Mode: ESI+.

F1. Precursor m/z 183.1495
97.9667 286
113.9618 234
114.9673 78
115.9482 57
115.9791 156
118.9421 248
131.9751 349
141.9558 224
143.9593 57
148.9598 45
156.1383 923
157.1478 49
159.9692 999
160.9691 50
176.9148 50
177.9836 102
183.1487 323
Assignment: Likely formula C10H18N2O ([M+H]+, ion C10H19N2O+). Some main peaks are unassigned, so the spectrum may be mixed. It comes off at 124 s.

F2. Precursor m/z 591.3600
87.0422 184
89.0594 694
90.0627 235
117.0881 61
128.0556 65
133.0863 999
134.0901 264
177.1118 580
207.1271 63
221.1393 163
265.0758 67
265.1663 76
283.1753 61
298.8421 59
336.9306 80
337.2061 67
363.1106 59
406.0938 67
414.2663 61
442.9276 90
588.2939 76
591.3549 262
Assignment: Likely HO-PEG13-OH, OCCOCCOCCOCCOCCOCCOCCOCCOCCOCCOCCOCCOCCO (C26H54O14, [M+H]+). This scan alone may not settle the call. Estimated probability 0.79. It comes off at 125 s.
Peaks:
- 89.0594 C4H9O2+ (piece *CCOCCO)
- 133.0863 C6H13O3+ (piece *CCOCCOCCO)
- 177.1118 C8H17O4+ (piece *CCOCCOCCOCCO)
- 283.1753 C12H27O7+ (piece *OCCOCCOCCOCCOCCOCCO)
- 363.1106 C11H23O13+
- 591.3549 C26H55O14+ (precursor)
Possible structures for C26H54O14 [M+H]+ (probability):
- HO-PEG13-OH, OCCOCCOCCOCCOCCOCCOCCOCCOCCOCCOCCOCCOCCO, p=79%
- something else, p=21%

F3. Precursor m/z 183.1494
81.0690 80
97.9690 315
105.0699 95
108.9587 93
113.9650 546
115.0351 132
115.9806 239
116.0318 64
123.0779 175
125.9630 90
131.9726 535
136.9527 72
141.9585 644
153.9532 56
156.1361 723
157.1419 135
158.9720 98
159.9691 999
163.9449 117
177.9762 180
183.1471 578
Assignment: Fragments with one fitting formula: 81.0690 C6H9+. No formula scored well. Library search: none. It comes off at 125 s.

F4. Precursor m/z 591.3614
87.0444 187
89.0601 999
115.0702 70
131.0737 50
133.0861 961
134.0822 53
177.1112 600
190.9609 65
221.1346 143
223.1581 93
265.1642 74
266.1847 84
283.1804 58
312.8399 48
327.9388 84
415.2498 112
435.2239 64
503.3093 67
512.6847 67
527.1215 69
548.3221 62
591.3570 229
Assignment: Likely HO-PEG13-OH, OCCOCCOCCOCCOCCOCCOCCOCCOCCOCCOCCOCCOCCO (C26H54O14, [M+H]+). Likely class: Organooxygen compounds. This scan alone may not settle the call. Estimated probability 0.78. It comes off at 125 s.
Peaks:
- 87.0444 C4H7O2+
- 89.0601 C4H9O2+ (piece *CCOCCO)
- 133.0861 C6H13O3+ (piece *CCOCCOCCO)
- 177.1112 C8H17O4+ (piece *CCOCCOCCOCCO)
- 265.1642 C12H25O6+ (piece *CCOCCOCCOCCOCCOCCO)
- 591.3570 C26H55O14+ (precursor)
Possible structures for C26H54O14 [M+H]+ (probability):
- HO-PEG13-OH, OCCOCCOCCOCCOCCOCCOCCOCCOCCOCCOCCOCCOCCO, p=78%
- something else, p=22%

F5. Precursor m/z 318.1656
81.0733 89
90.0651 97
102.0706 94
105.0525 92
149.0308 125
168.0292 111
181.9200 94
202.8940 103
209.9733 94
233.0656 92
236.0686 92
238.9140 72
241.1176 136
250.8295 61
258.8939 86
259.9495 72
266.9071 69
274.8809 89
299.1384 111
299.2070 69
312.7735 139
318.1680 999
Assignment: Ion formula probably C16H25NNaO4+. This ion alone may not settle the call. It comes off at 127 s.

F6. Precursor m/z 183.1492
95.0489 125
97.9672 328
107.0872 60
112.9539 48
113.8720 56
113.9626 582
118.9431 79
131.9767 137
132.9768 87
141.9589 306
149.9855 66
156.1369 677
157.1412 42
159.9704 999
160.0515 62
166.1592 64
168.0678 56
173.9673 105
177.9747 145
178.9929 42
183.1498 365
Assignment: Likely formula C10H18N2O ([M+H]+, ion C10H19N2O+). Some main peaks are unassigned, so the spectrum may be mixed. It comes off at 132 s.

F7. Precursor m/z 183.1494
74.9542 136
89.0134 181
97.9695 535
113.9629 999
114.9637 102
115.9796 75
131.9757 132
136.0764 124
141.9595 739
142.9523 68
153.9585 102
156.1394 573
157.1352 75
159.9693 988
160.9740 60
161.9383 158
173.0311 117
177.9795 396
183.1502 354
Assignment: Reads as inorganic or metal-containing ion. Estimated probability 0.80. It comes off at 133 s.

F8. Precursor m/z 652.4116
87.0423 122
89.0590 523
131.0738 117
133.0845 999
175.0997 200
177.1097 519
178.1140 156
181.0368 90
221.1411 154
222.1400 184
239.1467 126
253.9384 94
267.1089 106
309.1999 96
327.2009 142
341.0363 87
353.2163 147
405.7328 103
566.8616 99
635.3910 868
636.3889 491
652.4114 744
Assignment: The ion is C28H62NO15+. It comes off at 135 s.

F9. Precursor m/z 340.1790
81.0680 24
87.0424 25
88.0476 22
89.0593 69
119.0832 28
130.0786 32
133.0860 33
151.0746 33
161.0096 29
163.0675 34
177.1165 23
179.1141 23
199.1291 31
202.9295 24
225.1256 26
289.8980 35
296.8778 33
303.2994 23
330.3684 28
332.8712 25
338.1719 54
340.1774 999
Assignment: Fragments with one fitting formula: 133.0860 C6H13O3+, 89.0593 C4H9O2+. No formula scored well. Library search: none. It comes off at 136 s.

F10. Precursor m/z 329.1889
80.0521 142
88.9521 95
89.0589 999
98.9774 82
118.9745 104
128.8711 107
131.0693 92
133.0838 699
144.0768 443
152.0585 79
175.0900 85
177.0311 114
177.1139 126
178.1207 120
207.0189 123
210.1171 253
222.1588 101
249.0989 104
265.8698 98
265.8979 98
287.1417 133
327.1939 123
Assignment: Mass differences fit C3H6 to 287.1417. Fragments with one fitting formula: 89.0589 C4H9O2+. No formula scored well. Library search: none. It comes off at 136 s.

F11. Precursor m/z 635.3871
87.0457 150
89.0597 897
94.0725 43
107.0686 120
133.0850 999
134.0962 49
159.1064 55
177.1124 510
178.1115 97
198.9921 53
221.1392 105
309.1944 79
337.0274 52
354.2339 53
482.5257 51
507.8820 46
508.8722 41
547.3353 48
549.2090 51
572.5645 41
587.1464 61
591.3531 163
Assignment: Likely HO-PEG14-OH, OCCOCCOCCOCCOCCOCCOCCOCCOCCOCCOCCOCCOCCOCCO (C28H58O15, [M+H]+). Estimated probability 0.83. It comes off at 137 s.
Peaks:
- 89.0597 C4H9O2+ (piece *CCOCCO)
- 133.0850 C6H13O3+ (piece *CCOCCOCCO)
- 177.1124 C8H17O4+ (piece *CCOCCOCCOCCO)
- 221.1392 C10H21O5+ (piece *CCOCCOCCOCCOCCO)
Possible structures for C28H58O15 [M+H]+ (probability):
- HO-PEG14-OH, OCCOCCOCCOCCOCCOCCOCCOCCOCCOCCOCCOCCOCCOCCO, p=83%
- something else, p=17%

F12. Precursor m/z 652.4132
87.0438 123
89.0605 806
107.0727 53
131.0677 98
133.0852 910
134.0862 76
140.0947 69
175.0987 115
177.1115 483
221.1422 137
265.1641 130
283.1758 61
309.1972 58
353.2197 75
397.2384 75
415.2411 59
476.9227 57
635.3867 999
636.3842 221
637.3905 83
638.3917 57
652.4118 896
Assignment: Likely HO-PEG14-OH, OCCOCCOCCOCCOCCOCCOCCOCCOCCOCCOCCOCCOCCOCCO (C28H58O15, [M+NH4]+). Likely class: Organooxygen compounds. Estimated probability 0.83. It comes off at 137 s.
Peaks:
- 87.0438 C4H7O2+
- 133.0852 C6H13O3+ (piece *CCOCCOCCO)
- 175.0987 C11H13NO+•
- 177.1115 C8H17O4+ (piece *CCOCCOCCOCCO)
- 265.1641 C12H25O6+ (piece *CCOCCOCCOCCOCCOCCO)
- 283.1758 C12H27O7+ (piece *OCCOCCOCCOCCOCCOCCO)
- 635.3867 C28H59O15+ (loss of NH3)
- 652.4118 C28H62NO15+ (precursor)
Possible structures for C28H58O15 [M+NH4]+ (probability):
- HO-PEG14-OH, OCCOCCOCCOCCOCCOCCOCCOCCOCCOCCOCCOCCOCCOCCO, p=83%
- something else, p=17%

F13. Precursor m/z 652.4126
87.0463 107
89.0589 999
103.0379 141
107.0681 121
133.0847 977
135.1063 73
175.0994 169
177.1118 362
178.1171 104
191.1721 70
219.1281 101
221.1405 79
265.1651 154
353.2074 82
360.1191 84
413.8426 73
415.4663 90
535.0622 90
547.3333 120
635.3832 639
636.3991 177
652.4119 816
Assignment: Likely HO-PEG14-OH, OCCOCCOCCOCCOCCOCCOCCOCCOCCOCCOCCOCCOCCOCCO (C28H58O15, [M+NH4]+). Likely class: Organooxygen compounds. Estimated probability 0.80. It comes off at 138 s.
Peaks:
- 89.0589 C4H9O2+ (piece *CCOCCO)
- 103.0379 C4H7O3+
- 133.0847 C6H13O3+ (piece *CCOCCOCCO)
- 175.0994 C11H13NO+•
- 177.1118 C8H17O4+ (piece *CCOCCOCCOCCO)
- 265.1651 C12H25O6+ (piece *CCOCCOCCOCCOCCOCCO)
- 547.3333 C24H51O13+ (piece *OCCOCCOCCOCCOCCOCCOCCOCCOCCOCCOCCOCCO)
- 635.3832 C28H59O15+ (loss of NH3)
- 652.4119 C28H62NO15+ (precursor)
Possible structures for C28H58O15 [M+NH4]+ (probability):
- HO-PEG14-OH, OCCOCCOCCOCCOCCOCCOCCOCCOCCOCCOCCOCCOCCOCCO, p=80%
- something else, p=20%

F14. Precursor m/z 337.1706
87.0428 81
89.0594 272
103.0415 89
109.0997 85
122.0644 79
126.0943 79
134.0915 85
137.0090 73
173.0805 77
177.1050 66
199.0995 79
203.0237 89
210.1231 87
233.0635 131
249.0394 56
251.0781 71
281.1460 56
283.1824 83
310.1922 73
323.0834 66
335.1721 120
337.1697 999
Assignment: Mass differences fit C8H13NO5 to 134.0915. Fragments with one fitting formula: 89.0594 C4H9O2+, 87.0428 C4H7O2+. No formula scored well. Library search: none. It comes off at 138 s.

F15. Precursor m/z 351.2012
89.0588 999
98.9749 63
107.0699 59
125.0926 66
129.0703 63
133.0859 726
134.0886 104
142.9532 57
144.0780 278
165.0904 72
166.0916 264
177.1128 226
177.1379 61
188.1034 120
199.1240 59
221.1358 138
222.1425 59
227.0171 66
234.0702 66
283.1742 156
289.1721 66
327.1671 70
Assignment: Ion formula probably C16H31O8+. This scan alone may not settle the call. Estimated probability 0.81. It comes off at 140 s.
Peaks:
- 89.0588 C4H9O2+
- 107.0699 C4H11O3+
- 129.0703 C10H9+
- 133.0859 C6H13O3+
- 165.0904 C10H13O2+
- 177.1128 C8H17O4+
- 283.1742 C12H27O7+ (loss of C4H4O)

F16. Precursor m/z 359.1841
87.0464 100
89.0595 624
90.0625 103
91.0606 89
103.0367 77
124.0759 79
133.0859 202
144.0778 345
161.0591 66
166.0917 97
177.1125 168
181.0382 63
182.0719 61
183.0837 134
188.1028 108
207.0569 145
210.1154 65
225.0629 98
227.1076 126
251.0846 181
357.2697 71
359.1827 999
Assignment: Ion formula probably C21H27O5+. Estimated probability 0.84. It comes off at 141 s.
Peaks:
- 161.0591 C10H9O2+
- 359.1827 C21H27O5+ (precursor)
Possible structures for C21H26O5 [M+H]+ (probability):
- 2,2-diphenyl-1,3,6,9,12-pentaoxacyclotetradecane, c1ccc(C2(c3ccccc3)OCCOCCOCCOCCO2)cc1, p=31%
- something else, p=69%

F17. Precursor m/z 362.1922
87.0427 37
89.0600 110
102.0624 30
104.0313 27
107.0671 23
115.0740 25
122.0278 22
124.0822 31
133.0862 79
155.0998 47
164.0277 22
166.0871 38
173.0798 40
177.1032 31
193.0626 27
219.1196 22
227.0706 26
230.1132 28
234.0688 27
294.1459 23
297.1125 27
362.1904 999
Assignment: Fragments with one fitting formula: 133.0862 C6H13O3+, 89.0600 C4H9O2+. No formula scored well. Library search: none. It comes off at 141 s.

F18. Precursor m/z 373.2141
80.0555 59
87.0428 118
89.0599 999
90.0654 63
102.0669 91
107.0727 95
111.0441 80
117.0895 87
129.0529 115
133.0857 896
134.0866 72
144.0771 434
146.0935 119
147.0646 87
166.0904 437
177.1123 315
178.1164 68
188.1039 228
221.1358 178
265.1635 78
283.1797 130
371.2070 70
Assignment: Reads as magnesium adduct ion (MgC11H33N4O8+). Estimated probability 0.58. It comes off at 143 s.

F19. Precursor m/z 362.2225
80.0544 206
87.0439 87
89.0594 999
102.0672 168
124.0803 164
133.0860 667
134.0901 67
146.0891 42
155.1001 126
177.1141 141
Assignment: Fragments with one fitting formula: 133.0860 C6H13O3+, 89.0594 C4H9O2+, 87.0439 C4H7O2+. No formula scored well. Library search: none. It comes off at 144 s.

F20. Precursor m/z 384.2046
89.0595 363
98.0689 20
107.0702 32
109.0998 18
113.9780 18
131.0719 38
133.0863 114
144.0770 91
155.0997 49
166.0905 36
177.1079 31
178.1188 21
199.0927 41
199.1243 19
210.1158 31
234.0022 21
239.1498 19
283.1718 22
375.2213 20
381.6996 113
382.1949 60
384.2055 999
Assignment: Fragments with one fitting formula: 133.0863 C6H13O3+, 107.0702 C4H11O3+, 89.0595 C4H9O2+. No formula scored well. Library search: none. It comes off at 144 s.

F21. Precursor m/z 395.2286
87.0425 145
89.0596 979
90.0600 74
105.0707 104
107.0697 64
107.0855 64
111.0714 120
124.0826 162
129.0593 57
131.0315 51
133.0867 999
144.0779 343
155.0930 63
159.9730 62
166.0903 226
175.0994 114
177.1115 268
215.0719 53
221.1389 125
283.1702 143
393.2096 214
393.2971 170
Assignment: Ion formula probably C18H35O9+. This scan alone may not settle the call. It comes off at 147 s.

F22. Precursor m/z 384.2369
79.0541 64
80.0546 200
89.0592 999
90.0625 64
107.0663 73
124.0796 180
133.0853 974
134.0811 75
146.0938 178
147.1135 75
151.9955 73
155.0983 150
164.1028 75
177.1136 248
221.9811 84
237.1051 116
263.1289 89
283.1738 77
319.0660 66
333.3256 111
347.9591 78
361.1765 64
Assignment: Ion formula probably C20H34NO6+. This scan alone may not settle the call. Estimated probability 0.76. It comes off at 147 s.
Peaks:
- 79.0541 C6H7+
- 89.0592 C4H9O2+
- 133.0853 C6H13O3+
- 134.0811 C5H12NO3+
- 177.1136 C11H15NO+•

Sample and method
Source: Homo sapiens
Mass spectrometer: maXis
Study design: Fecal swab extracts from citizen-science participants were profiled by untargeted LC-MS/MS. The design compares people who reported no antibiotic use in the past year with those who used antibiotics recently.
This injection: method: RP C18 LC-MS/MS positive, maXis qTOF; material: feces (swab extract); extract: 90% ethanol
Project: AMG 500 antibiotics 09222016
